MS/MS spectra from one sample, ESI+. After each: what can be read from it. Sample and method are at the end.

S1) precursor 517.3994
517.4003 / 100 <C31H53N2O4+ (precursor)>
448.3421 / 42 <C27H46NO4+ loss of C4H7N>
142.0265 / 28 <C6H6O4+•>
84.0807 / 22 <C5H10N+>
430.3329 / 19 <C27H44NO3+ loss of C4H9NO>
412.3229 / 9 <C27H42NO2+>
300.0543 / 6
85.9515 / 5
52.9028 / 4
Call: Ion formula probably C31H53N2O4+. RT 211 s.
Chance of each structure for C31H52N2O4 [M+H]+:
- CCCCCCCCCCCCCCCC(=O)NC(CN1CCCC1)C(O)c1ccc2c(c1)OCCO2, p=34%
- not listed, p=66%

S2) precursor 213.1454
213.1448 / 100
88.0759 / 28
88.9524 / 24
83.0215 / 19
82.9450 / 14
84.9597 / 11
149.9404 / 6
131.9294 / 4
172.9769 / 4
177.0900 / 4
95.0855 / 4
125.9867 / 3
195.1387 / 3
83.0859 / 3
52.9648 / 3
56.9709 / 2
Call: Ion formula probably C10H22NaO3+. A better scan would help confirm this. RT 209 s.

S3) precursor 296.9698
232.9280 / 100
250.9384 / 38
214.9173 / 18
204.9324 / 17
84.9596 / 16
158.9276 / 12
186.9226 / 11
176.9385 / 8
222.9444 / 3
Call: Reads as inorganic or metal-containing ion. RT 199 s.

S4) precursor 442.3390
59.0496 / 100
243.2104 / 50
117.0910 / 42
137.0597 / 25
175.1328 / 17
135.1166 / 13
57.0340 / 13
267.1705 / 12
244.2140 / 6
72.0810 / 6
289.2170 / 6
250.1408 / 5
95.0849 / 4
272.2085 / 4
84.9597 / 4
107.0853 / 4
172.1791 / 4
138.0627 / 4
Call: Fragments with one fitting formula: 135.1166 C10H15+, 72.0810 C4H10N+, 59.0496 C3H7O+, 57.0340 C3H5O+. No formula scored well. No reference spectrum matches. RT 217 s.

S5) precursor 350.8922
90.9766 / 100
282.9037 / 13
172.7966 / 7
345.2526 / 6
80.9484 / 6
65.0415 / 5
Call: Reads as inorganic or metal-containing ion. RT 207 s.

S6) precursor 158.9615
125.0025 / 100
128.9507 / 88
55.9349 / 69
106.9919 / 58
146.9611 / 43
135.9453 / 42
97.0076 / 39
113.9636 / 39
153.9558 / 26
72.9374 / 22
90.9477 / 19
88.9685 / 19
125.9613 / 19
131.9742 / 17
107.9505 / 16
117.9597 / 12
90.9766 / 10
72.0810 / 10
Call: Reads as inorganic or metal-containing ion. RT 216 s.

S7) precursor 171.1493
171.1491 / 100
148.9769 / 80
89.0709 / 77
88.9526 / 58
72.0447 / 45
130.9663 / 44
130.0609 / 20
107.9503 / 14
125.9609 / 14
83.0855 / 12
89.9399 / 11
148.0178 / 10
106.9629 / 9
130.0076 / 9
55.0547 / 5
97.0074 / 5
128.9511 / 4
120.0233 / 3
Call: Likely formula C9H18N2O ([M+H]+, ion C9H19N2O+). Much of the strong signal is not assigned to this ion. RT 200 s.

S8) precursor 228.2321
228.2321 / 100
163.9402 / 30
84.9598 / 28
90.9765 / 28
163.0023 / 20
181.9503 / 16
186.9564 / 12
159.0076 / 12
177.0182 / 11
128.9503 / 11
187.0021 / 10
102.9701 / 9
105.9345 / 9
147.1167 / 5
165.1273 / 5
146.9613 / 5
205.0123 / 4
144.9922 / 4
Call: Ion formula probably C14H30NO+. The call may need more than this one scan. Much of the strong signal is not assigned to this ion. RT 214 s.

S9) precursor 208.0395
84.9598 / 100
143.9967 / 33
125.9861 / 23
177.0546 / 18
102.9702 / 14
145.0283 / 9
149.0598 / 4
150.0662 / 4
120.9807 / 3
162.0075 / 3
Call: Probably not a sample metabolite as such: calcium adduct ion, CaC7H10N3O2+. RT 202 s.

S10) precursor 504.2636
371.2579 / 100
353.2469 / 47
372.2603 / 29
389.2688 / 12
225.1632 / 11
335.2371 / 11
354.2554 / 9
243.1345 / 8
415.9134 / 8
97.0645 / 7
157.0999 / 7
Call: Ion formula probably C24H42NO8S+. A better scan would help confirm this. RT 212 s.

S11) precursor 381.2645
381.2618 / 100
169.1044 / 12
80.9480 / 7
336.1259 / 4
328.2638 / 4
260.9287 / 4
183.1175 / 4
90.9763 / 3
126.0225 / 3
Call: Ion formula probably C22H37O5+. A better scan would help confirm this. RT 215 s.

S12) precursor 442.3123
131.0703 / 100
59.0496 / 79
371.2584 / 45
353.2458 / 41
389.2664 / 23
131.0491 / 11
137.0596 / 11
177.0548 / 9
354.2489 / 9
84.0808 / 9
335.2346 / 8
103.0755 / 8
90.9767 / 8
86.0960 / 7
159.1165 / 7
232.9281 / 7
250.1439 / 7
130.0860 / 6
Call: Fragments with one fitting formula: 159.1165 C12H15+, 103.0755 C5H11O2+, 86.0960 C5H12N+, 84.0808 C5H10N+, 59.0496 C3H7O+. No formula scored well. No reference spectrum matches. RT 204 s.

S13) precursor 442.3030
131.0703 / 100 <C6H11O3+>
59.0496 / 75 <C3H7O+>
103.0753 / 21 <C5H11O2+>
177.0542 / 19 <C10H9O3+>
371.2583 / 16
353.2493 / 13
137.0596 / 7 <C8H9O2+>
131.0490 / 6 <C9H7O+>
389.2698 / 6
132.0734 / 6
232.9289 / 6
117.0904 / 5 <C6H13O2+>
256.9623 / 4
84.0808 / 4
74.9504 / 3
51.0762 / 3
Call: Ion formula probably C20H44NO9+. RT 205 s.

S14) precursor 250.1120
182.0495 / 100 <C6H8N5S+ loss of C5H8>
250.1121 / 58 <C11H16N5S+ (precursor)>
69.0702 / 14 <C5H9+>
194.0495 / 10 <C7H8N5S+ loss of C4H8>
183.0517 / 8
59.0496 / 7
134.0322 / 3
84.9599 / 2
226.9540 / 2
Call: Tentatively N-(3-methylbut-2-enyl)-2-methylsulfanyl-7H-purin-6-amine, CSc1nc(NCC=C(C)C)c2[nH]cnc2n1 (C11H15N5S, [M+H]+). RT 215 s.
Chance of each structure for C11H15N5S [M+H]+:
- N-(3-methylbut-2-enyl)-2-methylsulfanyl-7H-purin-6-amine, CSc1nc(NCC=C(C)C)c2[nH]cnc2n1, p=61%
- not listed, p=39%

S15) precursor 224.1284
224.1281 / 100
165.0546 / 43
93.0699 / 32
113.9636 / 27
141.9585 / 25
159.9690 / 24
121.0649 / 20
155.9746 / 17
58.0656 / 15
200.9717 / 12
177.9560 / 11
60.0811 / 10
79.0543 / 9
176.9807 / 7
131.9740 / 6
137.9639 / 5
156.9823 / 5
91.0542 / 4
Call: Composition C12H18NO3+; not identified further. RT 203 s.

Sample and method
Species: Mus musculus
MS platform: Q Exactive
Preparation in this study: Fecal extracts; Kinetex C18 UHPLC, 9 min gradient water/acetonitrile with 0.1% formic acid; Q Exactive positive mode data-dependent MS/MS, MS1 150-1500 m/z.
Run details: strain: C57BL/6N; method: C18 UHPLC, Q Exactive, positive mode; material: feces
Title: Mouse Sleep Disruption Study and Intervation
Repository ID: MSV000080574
